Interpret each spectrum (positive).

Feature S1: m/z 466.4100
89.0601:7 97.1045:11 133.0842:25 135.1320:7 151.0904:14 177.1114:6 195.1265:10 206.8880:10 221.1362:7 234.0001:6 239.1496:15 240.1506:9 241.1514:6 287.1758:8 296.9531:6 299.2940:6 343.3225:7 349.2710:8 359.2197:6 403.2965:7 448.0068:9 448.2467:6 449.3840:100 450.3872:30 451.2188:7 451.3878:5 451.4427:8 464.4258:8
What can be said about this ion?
[M+NH4]+ of C25H52O6; a weak lead is CCCCCCCCCCCCCCCOCCOCCOCCOCCOCCO or something close to it. A better scan would help confirm this. Estimated probability 0.53. Eluted at 8.0 min.
Peak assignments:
- m/z 449.3840 C25H53O6+ (loss of NH3)
- m/z 239.1496 C10H23O6+
Ranked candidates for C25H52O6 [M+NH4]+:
- CCCCCCCCCCCCCCCOCCOCCOCCOCCOCCO 53%
- other 47%

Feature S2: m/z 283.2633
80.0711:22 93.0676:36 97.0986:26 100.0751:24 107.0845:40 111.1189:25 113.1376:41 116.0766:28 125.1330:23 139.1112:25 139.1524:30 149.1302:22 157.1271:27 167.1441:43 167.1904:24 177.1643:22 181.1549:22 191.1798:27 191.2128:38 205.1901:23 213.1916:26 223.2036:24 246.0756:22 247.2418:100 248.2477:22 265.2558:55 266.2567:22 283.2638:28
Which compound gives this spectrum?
Composition C18H35O2+; not identified further. Much of the strong signal is not assigned to this ion. Eluted at 8.0 min.

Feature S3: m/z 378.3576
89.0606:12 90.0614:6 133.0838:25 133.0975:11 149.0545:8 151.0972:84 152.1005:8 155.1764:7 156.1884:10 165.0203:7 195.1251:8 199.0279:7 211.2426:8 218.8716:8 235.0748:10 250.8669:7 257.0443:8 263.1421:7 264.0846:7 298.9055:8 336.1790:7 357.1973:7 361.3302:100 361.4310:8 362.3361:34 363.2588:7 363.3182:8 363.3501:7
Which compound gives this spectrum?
Ion formula probably C21H48NO4+. A better scan would help confirm this. Estimated probability 0.72. Eluted at 8.0 min.
Peak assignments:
- m/z 361.3302 C21H45O4+ (loss of NH3)
- m/z 151.0972 C6H15O4+
Ranked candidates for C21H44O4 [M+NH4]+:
- 2-[2-(2-pentadecoxyethoxy)ethoxy]ethanol, CCCCCCCCCCCCCCCOCCOCCOCCO 28%
- other 72%

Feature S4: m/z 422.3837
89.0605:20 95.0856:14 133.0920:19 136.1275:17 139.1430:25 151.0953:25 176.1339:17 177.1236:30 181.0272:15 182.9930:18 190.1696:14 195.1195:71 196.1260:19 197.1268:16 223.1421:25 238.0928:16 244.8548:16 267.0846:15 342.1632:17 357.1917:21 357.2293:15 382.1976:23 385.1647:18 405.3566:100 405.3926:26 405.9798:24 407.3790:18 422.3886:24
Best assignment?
Ion formula probably C23H52NO5+. A better scan would help confirm this. Much of the strong signal is not assigned to this ion. Eluted at 8.0 min.

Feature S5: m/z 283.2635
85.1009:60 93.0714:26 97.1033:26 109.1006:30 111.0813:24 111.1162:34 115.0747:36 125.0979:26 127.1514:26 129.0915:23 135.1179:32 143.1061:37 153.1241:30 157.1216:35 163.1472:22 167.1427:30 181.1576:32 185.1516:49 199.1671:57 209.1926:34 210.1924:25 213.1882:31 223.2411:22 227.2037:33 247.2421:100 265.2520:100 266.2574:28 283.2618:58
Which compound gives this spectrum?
Lipid FA 18:1 (C18H34O2, [M+H]+); chains and positions are not fixed. Eluted at 8.0 min.

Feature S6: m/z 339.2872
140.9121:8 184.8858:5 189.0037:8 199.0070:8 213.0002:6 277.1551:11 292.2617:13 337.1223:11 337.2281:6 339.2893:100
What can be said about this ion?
Ion formula probably C19H40NaO3+. Another ion of the same compound would help confirm this. Eluted at 8.0 min.

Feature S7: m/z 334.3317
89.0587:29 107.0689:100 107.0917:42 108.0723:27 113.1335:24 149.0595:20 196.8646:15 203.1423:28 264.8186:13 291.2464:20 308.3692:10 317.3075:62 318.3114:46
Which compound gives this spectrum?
Ion formula probably C19H44NO3+. A better scan would help confirm this. Eluted at 8.0 min.

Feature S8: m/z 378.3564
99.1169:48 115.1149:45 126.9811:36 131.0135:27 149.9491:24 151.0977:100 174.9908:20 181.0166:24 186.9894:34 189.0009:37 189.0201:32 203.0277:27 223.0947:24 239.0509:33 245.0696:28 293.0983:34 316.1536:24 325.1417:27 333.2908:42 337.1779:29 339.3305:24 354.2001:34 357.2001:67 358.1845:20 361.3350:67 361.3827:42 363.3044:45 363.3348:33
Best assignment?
Ion formula probably C21H48NO4+. A better scan would help confirm this. Much of the strong signal is not assigned to this ion. Eluted at 8.0 min.

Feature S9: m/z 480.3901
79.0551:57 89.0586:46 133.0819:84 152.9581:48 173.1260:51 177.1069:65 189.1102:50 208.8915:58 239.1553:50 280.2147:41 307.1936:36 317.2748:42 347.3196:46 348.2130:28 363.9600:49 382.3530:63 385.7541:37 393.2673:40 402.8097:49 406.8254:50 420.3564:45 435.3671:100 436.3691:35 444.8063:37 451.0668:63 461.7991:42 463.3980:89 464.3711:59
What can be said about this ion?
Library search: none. No formula scored well. Losses from the precursor: CH3NO to 435.3671. Fragments with one fitting formula: 89.0586 C4H9O2+, 79.0551 C6H7+. Commonly read as 89.0586 (polyethylene glycol unit), though other structures fit. Eluted at 8.1 min.

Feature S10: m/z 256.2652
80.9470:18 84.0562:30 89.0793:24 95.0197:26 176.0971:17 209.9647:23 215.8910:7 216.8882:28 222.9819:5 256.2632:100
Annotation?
Ion formula probably C16H34NO+. A better scan would help confirm this. Eluted at 8.2 min.

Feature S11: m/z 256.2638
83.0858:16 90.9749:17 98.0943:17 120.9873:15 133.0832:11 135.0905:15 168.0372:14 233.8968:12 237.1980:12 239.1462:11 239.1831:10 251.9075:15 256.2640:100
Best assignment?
Ion formula probably C16H34NO+. A better scan would help confirm this. Much of the strong signal is not assigned to this ion. Eluted at 8.2 min.

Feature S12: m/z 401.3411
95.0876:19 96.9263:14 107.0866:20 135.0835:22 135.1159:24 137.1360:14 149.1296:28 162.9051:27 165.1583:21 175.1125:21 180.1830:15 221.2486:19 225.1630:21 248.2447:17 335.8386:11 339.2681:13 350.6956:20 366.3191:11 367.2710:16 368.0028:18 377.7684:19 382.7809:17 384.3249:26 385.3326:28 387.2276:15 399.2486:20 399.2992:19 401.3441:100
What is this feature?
Ion formula probably C27H45O2+. Much of the strong signal is not assigned to this ion. Eluted at 8.5 min.

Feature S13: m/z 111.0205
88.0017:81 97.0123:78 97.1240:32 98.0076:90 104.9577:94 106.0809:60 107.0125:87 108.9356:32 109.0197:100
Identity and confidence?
Ion formula probably C2H8O3P+. A better scan would help confirm this. Much of the strong signal is not assigned to this ion. Eluted at 8.5 min.

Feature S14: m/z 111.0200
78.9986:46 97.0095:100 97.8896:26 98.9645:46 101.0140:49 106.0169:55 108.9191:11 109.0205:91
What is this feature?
Ion formula probably C2H8O3P+. A better scan would help confirm this. Much of the strong signal is not assigned to this ion. Eluted at 8.6 min.

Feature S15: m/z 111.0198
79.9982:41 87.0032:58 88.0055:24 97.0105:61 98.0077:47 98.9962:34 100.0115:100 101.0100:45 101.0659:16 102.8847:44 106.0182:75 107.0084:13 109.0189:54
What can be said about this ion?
Ion formula probably C2H8O3P+. A better scan would help confirm this. Much of the strong signal is not assigned to this ion. Eluted at 8.6 min.

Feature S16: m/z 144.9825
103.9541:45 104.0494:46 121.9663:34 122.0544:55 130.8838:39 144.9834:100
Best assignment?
Ion formula probably C5H2N2NaS+. A better scan would help confirm this. Much of the strong signal is not assigned to this ion. Eluted at 8.6 min.

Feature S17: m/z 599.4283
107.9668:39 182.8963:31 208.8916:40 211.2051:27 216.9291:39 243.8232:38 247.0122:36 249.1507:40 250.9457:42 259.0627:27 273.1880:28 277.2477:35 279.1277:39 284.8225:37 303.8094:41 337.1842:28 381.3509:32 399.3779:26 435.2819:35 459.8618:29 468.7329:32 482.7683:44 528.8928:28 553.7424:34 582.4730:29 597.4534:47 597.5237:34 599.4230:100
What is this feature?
Ion formula probably C35H60NaO6+. Another ion of the same compound would help confirm this. Much of the strong signal is not assigned to this ion. Eluted at 8.7 min.

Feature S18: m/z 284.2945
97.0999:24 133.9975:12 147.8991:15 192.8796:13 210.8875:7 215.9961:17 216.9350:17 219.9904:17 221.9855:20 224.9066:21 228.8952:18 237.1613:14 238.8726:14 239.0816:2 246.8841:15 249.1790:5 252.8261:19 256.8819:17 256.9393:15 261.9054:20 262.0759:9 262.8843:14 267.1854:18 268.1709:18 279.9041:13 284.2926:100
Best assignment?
Ion formula probably C18H38NO+. Much of the strong signal is not assigned to this ion. Eluted at 8.8 min.

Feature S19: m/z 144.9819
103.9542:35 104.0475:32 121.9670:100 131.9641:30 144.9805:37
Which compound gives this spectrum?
Likely inorganic or metal-containing ion. Estimated probability 0.80. Eluted at 8.8 min.

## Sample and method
Source: Homo sapiens
MS platform: maXis
Sample: treatment: no beauty products; time: week 1.5; clinical group: healthy; method: C18 positive ESI, maXis Q-TOF; material: skin swab, Armpit
Study: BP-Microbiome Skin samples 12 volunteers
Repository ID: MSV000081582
